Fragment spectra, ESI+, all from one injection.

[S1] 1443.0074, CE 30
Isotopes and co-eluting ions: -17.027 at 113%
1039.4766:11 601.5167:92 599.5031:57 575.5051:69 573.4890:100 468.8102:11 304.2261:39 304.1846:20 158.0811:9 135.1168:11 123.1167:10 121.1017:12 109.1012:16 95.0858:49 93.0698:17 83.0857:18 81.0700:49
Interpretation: Composition C79H146NO17P2+; not identified further. Some main peaks are unassigned, so the spectrum may be mixed. Elutes at 9.2 min.

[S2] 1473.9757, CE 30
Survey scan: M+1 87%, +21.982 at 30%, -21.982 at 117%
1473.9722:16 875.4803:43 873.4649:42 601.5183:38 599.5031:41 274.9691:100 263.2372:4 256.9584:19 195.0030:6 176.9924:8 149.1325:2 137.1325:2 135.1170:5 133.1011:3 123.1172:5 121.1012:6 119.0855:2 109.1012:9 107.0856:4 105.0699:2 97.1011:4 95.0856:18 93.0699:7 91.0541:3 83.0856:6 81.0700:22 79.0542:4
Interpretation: Likely the lipid CL 72:7 (C81H144O17P2, [M+Na]+). Elutes at 9.2 min.

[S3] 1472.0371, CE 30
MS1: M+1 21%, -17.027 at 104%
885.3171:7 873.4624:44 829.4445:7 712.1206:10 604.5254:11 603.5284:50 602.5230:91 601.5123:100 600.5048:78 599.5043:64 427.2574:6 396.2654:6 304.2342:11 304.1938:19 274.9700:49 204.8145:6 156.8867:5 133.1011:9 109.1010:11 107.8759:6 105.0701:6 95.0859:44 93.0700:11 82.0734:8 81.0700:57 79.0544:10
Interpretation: By mass alone: 133.1011 C10H13+, 109.1010 C8H13+, 105.0701 C8H9+, 95.0859 C7H11+, 93.0700 C7H9+, 81.0700 C6H9+, 79.0544 C6H7+. Elutes at 9.3 min.

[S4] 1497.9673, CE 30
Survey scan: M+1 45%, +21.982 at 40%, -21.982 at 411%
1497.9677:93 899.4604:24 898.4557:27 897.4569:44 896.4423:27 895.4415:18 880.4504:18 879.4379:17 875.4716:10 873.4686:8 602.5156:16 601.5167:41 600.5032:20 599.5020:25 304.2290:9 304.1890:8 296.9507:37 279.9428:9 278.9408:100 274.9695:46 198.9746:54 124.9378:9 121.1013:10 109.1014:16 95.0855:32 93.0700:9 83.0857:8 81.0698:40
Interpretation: By mass alone: 121.1013 C9H13+, 109.1014 C8H13+, 95.0855 C7H11+, 93.0700 C7H9+, 83.0857 C6H11+, 81.0698 C6H9+. Elutes at 9.2 min.

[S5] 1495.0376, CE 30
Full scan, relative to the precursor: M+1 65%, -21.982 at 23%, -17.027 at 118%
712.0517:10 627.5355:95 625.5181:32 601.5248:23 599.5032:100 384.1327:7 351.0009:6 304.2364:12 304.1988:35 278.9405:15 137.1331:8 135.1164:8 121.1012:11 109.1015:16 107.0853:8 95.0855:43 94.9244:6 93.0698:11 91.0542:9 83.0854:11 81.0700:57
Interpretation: Ion formula probably C83H150NO17P2+. Some main peaks are unassigned, so the spectrum may be mixed. Elutes at 9.3 min.

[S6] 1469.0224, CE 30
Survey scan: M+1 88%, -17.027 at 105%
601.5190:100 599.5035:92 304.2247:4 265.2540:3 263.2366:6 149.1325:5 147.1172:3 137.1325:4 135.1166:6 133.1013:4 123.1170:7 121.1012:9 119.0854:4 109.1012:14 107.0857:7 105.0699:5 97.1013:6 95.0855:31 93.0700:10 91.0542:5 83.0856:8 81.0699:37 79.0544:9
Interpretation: Composition C81H148NO17P2+; not identified further. Some main peaks are unassigned, so the spectrum may be mixed. Elutes at 9.2 min.

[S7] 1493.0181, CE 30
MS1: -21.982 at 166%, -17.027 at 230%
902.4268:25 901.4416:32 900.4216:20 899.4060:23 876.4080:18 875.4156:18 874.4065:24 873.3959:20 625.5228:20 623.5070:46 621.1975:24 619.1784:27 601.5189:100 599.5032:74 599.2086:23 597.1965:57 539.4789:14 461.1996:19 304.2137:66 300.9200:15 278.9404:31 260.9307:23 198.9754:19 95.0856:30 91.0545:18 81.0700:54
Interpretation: Ion formula probably C83H148NO17P2+. This scan alone may not settle the call. Some main peaks are unassigned, so the spectrum may be mixed. Elutes at 9.2 min.

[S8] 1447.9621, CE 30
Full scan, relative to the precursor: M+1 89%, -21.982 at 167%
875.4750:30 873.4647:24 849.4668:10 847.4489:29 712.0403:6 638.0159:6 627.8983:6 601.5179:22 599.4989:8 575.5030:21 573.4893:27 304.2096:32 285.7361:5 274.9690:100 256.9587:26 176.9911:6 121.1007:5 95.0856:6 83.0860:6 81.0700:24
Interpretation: Ion formula probably C79H142NaO17P2+. Elutes at 9.3 min.

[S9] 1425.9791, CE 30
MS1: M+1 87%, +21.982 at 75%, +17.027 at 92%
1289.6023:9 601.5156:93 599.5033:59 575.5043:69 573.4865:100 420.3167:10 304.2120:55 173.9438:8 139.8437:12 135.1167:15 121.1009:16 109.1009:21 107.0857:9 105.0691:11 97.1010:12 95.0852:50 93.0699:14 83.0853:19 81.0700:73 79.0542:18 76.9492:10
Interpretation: Composition C79H143O17P2+; not identified further. Some main peaks are unassigned, so the spectrum may be mixed. Elutes at 9.3 min.

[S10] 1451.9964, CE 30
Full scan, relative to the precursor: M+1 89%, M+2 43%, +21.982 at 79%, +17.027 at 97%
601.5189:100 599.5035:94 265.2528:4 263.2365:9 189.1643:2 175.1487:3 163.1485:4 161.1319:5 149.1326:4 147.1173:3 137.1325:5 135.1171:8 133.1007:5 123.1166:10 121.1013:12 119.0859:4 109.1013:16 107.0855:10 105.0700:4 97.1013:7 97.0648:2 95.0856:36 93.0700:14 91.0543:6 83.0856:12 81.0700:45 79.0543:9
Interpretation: Ion formula probably C81H145O17P2+. Some main peaks are unassigned, so the spectrum may be mixed. Elutes at 9.3 min.

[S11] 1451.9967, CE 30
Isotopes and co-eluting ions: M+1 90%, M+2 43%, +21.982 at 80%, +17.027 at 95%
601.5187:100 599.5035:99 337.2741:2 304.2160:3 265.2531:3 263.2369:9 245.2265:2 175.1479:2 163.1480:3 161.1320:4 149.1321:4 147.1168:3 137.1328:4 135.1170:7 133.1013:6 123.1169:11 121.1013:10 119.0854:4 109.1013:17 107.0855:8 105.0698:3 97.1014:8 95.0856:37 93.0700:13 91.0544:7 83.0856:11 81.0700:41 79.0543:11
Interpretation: Ion formula probably C81H145O17P2+. Some main peaks are unassigned, so the spectrum may be mixed. Elutes at 9.3 min.

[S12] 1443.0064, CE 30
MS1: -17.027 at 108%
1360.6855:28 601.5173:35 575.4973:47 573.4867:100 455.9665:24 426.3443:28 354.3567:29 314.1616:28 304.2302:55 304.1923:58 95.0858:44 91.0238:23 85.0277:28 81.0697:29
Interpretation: Ion formula probably C79H146NO17P2+. Elutes at 9.3 min.

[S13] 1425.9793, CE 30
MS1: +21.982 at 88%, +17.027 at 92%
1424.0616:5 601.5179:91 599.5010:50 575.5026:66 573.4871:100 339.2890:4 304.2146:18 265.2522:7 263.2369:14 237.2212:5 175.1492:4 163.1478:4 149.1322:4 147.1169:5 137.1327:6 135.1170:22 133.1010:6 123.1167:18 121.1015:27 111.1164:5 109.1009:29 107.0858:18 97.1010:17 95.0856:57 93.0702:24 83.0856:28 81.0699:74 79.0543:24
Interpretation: Composition C79H143O17P2+; not identified further. Confidence 0.94. Elutes at 9.2 min.
Peaks: 79.0543 C6H7+; 81.0699 C6H9+; 83.0856 C6H11+; 93.0702 C7H9+; 95.0856 C7H11+; 97.1010 C7H13+; 107.0858 C8H11+; 109.1009 C8H13+; 111.1164 C8H15+; 121.1015 C9H13+; 123.1167 C9H15+; 133.1010 C10H13+; 135.1170 C10H15+; 137.1327 C10H17+; 147.1169 C11H15+; 149.1322 C11H17+; 163.1478 C12H19+; 237.2212 C16H29O+; 263.2369 C18H31O+; 265.2522 C18H33O+; 339.2890 C21H39O3+

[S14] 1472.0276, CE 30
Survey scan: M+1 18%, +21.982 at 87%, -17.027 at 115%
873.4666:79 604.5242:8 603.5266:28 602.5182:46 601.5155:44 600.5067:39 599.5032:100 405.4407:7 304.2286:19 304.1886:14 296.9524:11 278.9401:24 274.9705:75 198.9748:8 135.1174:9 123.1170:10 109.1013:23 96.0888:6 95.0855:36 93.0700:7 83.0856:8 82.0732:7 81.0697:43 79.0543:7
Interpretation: By mass alone: 135.1174 C10H15+, 123.1170 C9H15+, 109.1013 C8H13+, 95.0855 C7H11+, 93.0700 C7H9+, 83.0856 C6H11+, 81.0697 C6H9+, 79.0543 C6H7+. Elutes at 9.2 min.

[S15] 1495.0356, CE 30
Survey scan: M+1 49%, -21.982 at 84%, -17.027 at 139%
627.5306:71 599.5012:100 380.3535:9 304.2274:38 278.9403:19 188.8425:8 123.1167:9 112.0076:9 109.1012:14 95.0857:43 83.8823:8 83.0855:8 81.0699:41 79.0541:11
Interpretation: Ion formula probably C83H150NO17P2+. Some main peaks are unassigned, so the spectrum may be mixed. Elutes at 9.2 min.

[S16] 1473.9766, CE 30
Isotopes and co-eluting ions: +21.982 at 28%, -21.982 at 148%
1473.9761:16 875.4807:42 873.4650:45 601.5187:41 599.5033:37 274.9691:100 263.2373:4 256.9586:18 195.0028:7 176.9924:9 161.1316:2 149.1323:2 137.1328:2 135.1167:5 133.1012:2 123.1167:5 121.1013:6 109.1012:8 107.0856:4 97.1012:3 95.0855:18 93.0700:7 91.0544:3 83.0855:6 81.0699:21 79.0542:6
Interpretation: Likely the lipid CL 72:7 (C81H144O17P2, [M+Na]+). Elutes at 9.3 min.

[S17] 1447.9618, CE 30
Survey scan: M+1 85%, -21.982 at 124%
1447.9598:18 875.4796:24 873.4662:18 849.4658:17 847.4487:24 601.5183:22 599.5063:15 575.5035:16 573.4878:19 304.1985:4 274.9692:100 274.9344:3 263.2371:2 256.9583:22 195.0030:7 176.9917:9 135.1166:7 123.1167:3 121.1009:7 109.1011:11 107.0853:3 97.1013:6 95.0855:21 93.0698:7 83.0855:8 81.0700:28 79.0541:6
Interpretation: Ion formula probably C79H142NaO17P2+. Confidence 0.53. Elutes at 9.2 min.
Peaks: 79.0541 C6H7+; 81.0700 C6H9+; 83.0855 C6H11+; 93.0698 C7H9+; 95.0855 C7H11+; 97.1013 C7H13+; 109.1011 C8H13+; 121.1009 C9H13+; 135.1166 C10H15+; 176.9917 C3H7NaO5P+; 195.0030 C3H9NaO6P+; 256.9583 C3H8NaO8P2+; 274.9692 C3H10NaO9P2+; 1447.9598 C79H142NaO17P2+ (precursor)

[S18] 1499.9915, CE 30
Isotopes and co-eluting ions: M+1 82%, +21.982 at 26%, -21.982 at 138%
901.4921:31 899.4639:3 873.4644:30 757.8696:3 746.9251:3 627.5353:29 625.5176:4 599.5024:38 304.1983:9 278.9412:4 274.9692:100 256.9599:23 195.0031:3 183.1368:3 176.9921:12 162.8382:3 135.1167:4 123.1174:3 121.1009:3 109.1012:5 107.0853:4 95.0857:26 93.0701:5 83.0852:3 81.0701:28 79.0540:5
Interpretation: Ion formula probably C83H146NaO17P2+. Confidence 0.80. Elutes at 9.3 min.
Peaks: 79.0540 C6H7+; 81.0701 C6H9+; 93.0701 C7H9+; 95.0857 C7H11+; 107.0853 C8H11+; 109.1012 C8H13+; 135.1167 C10H15+; 176.9921 C3H7NaO5P+; 274.9692 C3H10NaO9P2+

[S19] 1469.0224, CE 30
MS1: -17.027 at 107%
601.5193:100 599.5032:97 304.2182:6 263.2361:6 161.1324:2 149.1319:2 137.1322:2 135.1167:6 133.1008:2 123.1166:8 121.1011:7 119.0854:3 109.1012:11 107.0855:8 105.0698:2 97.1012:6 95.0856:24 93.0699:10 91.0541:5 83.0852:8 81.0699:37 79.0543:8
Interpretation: Composition C81H148NO17P2+; not identified further. Some main peaks are unassigned, so the spectrum may be mixed. Elutes at 9.3 min.

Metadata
Species: Homo sapiens
Mass spectrometer: Thermo Q Exactive HF hybrid Orbitrap
Time: 6 days
Method: reversed phase C18, positive mode
Mass range: highmz
Treatment: fatty acid supplementation
Material: iPSC-derived cardiomyocytes
Genotype: HADHA mutant
Dataset: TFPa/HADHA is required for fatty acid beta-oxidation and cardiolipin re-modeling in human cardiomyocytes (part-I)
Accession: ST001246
